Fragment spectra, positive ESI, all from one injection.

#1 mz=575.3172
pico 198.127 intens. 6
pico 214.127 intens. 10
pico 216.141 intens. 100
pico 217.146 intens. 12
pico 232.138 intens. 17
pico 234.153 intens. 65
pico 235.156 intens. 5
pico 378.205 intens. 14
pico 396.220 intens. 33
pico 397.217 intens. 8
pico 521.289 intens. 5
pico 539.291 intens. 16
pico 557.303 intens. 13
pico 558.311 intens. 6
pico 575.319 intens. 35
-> Losses from the precursor: H2O to 557.303. Formula candidates: C31H47N2O6S+, score 0.14. Observed at 64 s.

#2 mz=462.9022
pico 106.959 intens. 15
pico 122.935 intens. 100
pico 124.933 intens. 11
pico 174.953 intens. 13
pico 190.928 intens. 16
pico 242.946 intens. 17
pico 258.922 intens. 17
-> Reads as inorganic or metal-containing ion. Observed at 71 s.

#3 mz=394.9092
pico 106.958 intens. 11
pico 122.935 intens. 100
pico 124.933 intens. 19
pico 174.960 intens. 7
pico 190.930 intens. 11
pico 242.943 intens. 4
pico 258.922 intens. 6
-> Reads as inorganic or metal-containing ion. Observed at 72 s.

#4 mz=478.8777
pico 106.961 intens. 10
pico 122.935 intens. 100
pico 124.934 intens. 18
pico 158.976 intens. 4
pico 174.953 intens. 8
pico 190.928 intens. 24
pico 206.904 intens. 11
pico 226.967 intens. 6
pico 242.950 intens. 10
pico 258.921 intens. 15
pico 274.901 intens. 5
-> Reads as inorganic or metal-containing ion. Observed at 72 s.

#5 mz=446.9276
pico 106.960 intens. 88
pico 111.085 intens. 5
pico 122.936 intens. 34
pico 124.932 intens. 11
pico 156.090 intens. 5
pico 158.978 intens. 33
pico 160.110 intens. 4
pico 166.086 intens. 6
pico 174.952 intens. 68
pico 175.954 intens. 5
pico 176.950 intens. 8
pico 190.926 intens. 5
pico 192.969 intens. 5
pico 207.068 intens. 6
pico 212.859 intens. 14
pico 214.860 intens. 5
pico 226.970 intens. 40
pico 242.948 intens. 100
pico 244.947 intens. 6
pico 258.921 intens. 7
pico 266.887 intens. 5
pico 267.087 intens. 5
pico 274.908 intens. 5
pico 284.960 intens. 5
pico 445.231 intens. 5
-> Reads as inorganic or metal-containing ion. Observed at 72 s.

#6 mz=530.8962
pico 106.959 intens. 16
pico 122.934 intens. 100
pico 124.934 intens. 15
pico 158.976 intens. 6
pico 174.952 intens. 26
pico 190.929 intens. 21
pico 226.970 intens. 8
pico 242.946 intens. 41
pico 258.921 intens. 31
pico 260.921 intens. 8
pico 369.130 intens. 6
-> Reads as inorganic or metal-containing ion. Observed at 74 s.

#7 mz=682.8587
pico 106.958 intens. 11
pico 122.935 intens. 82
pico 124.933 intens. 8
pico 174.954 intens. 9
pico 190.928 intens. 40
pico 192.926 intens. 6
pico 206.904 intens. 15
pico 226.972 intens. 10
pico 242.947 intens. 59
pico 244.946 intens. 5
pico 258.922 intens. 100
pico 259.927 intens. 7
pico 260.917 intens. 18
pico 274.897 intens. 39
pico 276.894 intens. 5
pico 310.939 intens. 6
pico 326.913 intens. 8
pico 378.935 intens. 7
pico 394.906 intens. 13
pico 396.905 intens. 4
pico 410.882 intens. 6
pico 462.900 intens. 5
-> Reads as inorganic or metal-containing ion. Observed at 75 s.

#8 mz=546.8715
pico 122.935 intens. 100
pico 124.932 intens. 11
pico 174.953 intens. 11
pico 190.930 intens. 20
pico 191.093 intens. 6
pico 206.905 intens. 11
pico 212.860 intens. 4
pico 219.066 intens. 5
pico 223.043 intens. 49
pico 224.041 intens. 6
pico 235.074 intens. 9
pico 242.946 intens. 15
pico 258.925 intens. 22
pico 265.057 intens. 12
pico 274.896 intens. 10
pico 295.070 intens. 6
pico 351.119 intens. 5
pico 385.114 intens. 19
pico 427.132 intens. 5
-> Reads as inorganic or metal-containing ion. A better scan would help confirm this. Observed at 80 s.

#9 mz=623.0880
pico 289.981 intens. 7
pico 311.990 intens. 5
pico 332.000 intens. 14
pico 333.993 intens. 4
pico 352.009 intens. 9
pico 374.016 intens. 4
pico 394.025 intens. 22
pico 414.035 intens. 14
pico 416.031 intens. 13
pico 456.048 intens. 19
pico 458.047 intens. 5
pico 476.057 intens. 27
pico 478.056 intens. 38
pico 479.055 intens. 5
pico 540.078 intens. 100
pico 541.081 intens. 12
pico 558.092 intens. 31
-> Formula candidates: C18H29N2O18P2+, score 0.10. Observed at 109 s.

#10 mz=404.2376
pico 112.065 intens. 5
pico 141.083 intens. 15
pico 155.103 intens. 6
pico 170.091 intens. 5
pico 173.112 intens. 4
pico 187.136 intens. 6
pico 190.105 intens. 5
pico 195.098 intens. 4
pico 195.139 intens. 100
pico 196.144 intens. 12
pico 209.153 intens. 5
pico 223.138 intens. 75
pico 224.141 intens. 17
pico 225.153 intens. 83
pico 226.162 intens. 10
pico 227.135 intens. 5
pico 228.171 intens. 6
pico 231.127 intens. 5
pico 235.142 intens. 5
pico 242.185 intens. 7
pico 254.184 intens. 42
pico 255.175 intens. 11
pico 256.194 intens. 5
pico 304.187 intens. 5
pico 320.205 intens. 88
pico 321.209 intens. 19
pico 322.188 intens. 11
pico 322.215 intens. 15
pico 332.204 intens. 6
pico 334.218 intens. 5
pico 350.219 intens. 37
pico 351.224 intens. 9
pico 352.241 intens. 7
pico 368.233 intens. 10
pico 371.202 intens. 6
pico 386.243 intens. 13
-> Formula candidates: C22H34N3O2S+, score 0.09. Observed at 124 s.

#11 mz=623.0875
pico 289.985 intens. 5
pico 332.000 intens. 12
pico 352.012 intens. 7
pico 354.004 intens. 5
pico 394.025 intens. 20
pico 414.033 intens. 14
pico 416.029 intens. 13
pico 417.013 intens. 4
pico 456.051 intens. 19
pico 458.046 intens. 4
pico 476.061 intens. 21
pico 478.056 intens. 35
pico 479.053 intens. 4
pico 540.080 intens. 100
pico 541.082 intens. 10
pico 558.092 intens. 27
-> Formula candidates: C18H29N2O18P2+, score 0.10. Observed at 140 s.

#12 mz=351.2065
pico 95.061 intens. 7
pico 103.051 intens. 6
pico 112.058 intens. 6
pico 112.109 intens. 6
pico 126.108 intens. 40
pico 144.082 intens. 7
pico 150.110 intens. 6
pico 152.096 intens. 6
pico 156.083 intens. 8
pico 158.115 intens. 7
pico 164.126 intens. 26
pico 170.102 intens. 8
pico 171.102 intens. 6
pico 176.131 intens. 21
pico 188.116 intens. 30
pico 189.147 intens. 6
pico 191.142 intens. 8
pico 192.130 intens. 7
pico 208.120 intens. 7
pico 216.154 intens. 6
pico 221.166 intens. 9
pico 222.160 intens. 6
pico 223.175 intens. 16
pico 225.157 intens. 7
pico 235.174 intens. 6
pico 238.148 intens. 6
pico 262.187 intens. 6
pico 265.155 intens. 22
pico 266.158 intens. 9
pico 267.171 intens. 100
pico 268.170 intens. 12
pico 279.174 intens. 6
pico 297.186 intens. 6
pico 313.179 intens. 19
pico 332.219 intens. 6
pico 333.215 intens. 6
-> Fragments with one fitting formula: 95.061 C5H7N2+. Observed at 149 s.

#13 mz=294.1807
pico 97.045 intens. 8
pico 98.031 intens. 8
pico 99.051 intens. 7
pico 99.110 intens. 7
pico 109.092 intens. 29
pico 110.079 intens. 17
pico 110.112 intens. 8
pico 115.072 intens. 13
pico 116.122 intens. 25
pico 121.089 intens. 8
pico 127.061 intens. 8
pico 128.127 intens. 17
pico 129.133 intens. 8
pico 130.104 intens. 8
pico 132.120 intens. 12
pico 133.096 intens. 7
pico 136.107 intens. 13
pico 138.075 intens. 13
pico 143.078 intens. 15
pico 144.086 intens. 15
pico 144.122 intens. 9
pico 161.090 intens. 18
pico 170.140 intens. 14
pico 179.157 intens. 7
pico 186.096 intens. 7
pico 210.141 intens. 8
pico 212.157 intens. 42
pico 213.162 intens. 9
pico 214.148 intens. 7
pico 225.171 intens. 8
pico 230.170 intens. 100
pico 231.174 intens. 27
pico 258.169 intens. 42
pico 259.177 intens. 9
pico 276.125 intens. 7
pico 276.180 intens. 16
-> Fragments with one fitting formula: 161.090 C6H13N2O3+, 133.096 C5H13N2O2+. Observed at 244 s.

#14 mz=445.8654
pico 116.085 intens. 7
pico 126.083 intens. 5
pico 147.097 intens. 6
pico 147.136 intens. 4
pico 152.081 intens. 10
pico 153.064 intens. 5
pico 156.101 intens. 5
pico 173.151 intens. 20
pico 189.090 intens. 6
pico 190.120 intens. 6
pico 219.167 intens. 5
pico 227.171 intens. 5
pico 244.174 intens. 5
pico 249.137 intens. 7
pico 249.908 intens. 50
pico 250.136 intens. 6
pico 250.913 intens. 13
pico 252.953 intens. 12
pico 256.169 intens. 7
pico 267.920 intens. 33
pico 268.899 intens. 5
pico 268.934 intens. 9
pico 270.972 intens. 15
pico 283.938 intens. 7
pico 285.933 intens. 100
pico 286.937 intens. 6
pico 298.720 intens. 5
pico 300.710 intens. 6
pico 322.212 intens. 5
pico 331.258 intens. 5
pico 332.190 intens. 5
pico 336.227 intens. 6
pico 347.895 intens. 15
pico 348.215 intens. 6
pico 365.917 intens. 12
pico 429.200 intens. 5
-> Reads as inorganic or metal-containing ion. A better scan would help confirm this. Observed at 255 s.

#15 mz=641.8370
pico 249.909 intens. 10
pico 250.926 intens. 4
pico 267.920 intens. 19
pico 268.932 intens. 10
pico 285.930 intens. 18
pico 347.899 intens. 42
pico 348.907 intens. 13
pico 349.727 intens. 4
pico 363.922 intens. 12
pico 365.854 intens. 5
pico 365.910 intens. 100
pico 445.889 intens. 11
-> Reads as inorganic or metal-containing ion. A better scan would help confirm this. Observed at 258 s.

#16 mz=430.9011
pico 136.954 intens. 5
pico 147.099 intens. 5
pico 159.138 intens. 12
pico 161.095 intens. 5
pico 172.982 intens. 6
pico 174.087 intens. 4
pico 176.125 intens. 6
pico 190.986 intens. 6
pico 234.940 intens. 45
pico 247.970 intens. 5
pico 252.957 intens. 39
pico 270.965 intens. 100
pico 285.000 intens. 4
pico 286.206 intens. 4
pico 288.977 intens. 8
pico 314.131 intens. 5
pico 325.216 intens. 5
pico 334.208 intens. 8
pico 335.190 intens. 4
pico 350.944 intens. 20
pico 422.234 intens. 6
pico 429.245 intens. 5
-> Reads as inorganic or metal-containing ion. A better scan would help confirm this. Observed at 289 s.

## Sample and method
Source given for the study: Colostethus panamansis
Acquired on: maXis
Extract: ethyl acetate
Setting: dorsal skin
Medium: R2A broth
Study: 3D molecular cartography of the Panamanian rocket frog Colostethus panamansis (Dendrobatidae)
